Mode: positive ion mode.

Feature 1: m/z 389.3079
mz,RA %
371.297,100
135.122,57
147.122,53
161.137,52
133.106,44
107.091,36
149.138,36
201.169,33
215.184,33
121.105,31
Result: Composition C25H41O3+; not identified further. This scan alone may not settle the call. Much of the strong signal is not assigned to this ion. Elutes at 7.0 min.

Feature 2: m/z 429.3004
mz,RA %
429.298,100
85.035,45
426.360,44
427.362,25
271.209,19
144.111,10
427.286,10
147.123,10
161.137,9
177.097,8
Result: C25H42NaO4+; most likely C25H42O4 as [M+Na]+. No structure assigned. Elutes at 7.0 min.

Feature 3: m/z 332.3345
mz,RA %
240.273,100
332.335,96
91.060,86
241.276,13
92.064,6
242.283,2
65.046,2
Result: Composition C23H42N+; not identified further. This scan alone may not settle the call. Much of the strong signal is not assigned to this ion. Elutes at 7.0 min.

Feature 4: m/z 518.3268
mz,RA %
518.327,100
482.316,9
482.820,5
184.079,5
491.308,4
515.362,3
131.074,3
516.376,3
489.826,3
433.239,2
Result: Best ion formula, uncertain: C26H49NO7P+. Elutes at 7.1 min.

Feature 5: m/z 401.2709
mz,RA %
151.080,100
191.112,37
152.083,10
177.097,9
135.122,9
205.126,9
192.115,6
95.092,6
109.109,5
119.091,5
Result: Best ion formula, uncertain: C25H37O4+. This scan alone may not settle the call. Much of the strong signal is not assigned to this ion. Elutes at 7.1 min.

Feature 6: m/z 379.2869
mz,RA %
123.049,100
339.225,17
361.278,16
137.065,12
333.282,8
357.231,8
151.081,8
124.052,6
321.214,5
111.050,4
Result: Best ion formula, uncertain: C23H39O4+. This scan alone may not settle the call. Much of the strong signal is not assigned to this ion. Elutes at 7.2 min.

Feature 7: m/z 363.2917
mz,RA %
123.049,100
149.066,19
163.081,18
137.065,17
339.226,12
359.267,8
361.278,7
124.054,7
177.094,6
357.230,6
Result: Composition C23H39O3+; not identified further. This scan alone may not settle the call. Much of the strong signal is not assigned to this ion. Elutes at 7.2 min.

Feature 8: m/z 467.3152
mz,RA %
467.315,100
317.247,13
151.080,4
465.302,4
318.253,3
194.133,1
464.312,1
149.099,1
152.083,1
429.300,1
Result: Best ion formula, uncertain: C28H44NaO4+. This scan alone may not settle the call. Confidence 0.78. Elutes at 7.2 min.

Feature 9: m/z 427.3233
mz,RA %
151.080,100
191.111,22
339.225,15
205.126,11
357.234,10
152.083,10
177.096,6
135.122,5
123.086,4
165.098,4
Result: C28H43O3+; most likely C28H42O3 as [M+H]+. No structure assigned. Much of the strong signal is not assigned to this ion. Elutes at 7.2 min.

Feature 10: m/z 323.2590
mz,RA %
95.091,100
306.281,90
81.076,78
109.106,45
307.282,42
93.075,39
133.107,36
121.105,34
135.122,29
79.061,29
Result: Best ion formula, uncertain: C20H35O3+. Much of the strong signal is not assigned to this ion. Elutes at 7.2 min.

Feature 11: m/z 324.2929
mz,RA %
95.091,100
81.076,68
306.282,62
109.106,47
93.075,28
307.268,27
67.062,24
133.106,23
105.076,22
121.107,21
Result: Composition C20H38NO2+; not identified further. This scan alone may not settle the call. Much of the strong signal is not assigned to this ion. Elutes at 7.2 min.

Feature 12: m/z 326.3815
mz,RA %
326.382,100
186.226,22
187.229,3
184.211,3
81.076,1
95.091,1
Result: Best ion formula, uncertain: C22H48N+. This scan alone may not settle the call. Elutes at 7.3 min.

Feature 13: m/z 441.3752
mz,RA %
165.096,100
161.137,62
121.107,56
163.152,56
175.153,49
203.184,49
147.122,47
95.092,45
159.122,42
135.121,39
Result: Composition C30H49O2+; not identified further. Much of the strong signal is not assigned to this ion. Elutes at 7.5 min.

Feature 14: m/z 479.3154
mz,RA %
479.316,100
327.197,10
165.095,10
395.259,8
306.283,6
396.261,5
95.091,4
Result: C29H44NaO4+; most likely C29H44O4 as [M+Na]+. No structure assigned. Elutes at 7.5 min.

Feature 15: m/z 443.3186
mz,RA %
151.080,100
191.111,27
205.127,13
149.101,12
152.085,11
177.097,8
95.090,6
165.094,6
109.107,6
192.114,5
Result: Best ion formula, uncertain: C28H43O4+. This scan alone may not settle the call. Much of the strong signal is not assigned to this ion. Elutes at 7.7 min.

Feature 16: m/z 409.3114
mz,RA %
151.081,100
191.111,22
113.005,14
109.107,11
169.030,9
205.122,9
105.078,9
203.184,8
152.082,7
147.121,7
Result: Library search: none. Ranked ion formulas (unconfirmed): C20H45N2O4S+ (score 0.53, explains 74%). The first would be C20H44N2O4S as [M+H]+. Under C20H45N2O4S+: fragments: 205.122 C13H17O2+, 203.184 C12H27S+, 191.111 C9H19O2S+, 151.081 C6H15O2S+, 147.121 C8H19S+, 113.005 C5H5OS+. Elutes at 7.9 min.

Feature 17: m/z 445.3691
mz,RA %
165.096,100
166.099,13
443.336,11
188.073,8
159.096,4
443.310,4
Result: Composition C29H49O3+; not identified further. This scan alone may not settle the call. Much of the strong signal is not assigned to this ion. Elutes at 8.0 min.

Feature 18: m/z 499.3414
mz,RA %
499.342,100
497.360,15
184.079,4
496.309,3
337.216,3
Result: Best ion formula, uncertain: C29H48NaO5+. This scan alone may not settle the call. Elutes at 8.0 min.

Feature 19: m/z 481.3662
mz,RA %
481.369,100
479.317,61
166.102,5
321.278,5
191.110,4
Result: Best ion formula, uncertain: C30H50NaO3+. Another ion of the same compound would help confirm this. Elutes at 8.0 min.

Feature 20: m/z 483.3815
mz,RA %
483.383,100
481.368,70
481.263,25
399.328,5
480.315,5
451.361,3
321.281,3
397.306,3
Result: Best ion formula, uncertain: C30H52NaO3+. This scan alone may not settle the call. Elutes at 8.1 min.

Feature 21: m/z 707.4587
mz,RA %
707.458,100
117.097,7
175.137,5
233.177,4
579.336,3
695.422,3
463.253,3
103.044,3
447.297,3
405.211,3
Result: Best ion formula, uncertain: C34H68NaO13+. This scan alone may not settle the call. Elutes at 8.1 min.

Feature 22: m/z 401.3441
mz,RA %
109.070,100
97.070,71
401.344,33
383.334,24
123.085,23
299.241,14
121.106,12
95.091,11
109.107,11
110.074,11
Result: C27H45O2+; most likely C27H44O2 as [M+H]+. No structure assigned. Much of the strong signal is not assigned to this ion. Elutes at 8.1 min.

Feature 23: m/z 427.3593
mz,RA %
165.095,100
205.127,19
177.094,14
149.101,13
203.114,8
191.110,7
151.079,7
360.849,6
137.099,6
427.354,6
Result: Best ion formula, uncertain: C29H47O2+. This scan alone may not settle the call. Much of the strong signal is not assigned to this ion. Elutes at 8.2 min.

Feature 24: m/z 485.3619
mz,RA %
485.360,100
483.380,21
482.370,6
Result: Composition C29H50NaO4+; not identified further. Another ion of the same compound would help confirm this. Elutes at 8.3 min.

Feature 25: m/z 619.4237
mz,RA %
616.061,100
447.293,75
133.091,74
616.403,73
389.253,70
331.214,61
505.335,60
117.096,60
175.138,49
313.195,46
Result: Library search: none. Formula: undetermined. Elutes at 8.6 min.

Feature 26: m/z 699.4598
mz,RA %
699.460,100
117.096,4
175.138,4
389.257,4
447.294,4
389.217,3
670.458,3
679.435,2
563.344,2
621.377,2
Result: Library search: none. Formula: undetermined. Elutes at 8.6 min.

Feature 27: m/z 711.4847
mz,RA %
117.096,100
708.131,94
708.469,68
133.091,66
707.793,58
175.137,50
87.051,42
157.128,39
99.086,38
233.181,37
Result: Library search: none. Formula: undetermined. Elutes at 9.0 min.

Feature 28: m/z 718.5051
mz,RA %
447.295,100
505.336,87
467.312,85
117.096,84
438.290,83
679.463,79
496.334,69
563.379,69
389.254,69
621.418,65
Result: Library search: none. Ranked ion formulas (unconfirmed): C38H73NO9P+ (score 0.27, explains 86%). Elutes at 11.6 min.

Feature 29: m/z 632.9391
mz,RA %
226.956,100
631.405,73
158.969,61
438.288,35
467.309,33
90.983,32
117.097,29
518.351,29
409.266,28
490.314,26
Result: Reads as inorganic or metal-containing ion. This scan alone may not settle the call. Confidence 0.62. Elutes at 11.8 min.

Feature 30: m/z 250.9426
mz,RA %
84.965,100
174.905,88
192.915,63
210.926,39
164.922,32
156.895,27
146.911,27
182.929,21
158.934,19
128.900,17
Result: Reads as inorganic or metal-containing ion. Confidence 0.80. Elutes at 12.5 min.

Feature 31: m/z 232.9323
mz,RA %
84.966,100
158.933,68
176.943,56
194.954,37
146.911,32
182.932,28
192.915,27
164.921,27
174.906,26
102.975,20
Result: Reads as inorganic or metal-containing ion. Confidence 0.80. Elutes at 12.5 min.

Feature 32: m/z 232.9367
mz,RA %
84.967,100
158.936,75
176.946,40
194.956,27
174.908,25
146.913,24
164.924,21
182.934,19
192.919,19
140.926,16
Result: Reads as inorganic or metal-containing ion. Confidence 0.80. Elutes at 12.5 min.

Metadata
Organism or sample type: Mus musculus
Instrument: impact
Preparation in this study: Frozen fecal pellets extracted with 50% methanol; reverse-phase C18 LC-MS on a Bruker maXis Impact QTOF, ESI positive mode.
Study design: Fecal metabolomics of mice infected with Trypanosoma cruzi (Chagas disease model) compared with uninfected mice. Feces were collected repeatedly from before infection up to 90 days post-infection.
Run details: latitude and longitude as deposited: 32.84 N, 117.26 W; extract: 50% methanol; treatment: Trypanosoma cruzi infection (CL+Luc); material: feces; time: day 28 post-infection; method: LC-MS C18 positive ESI, maXis Impact; health: Chagas disease (infected); infection phase: post
Keywords: Chagas, fecal, Trypanosoma cruzi
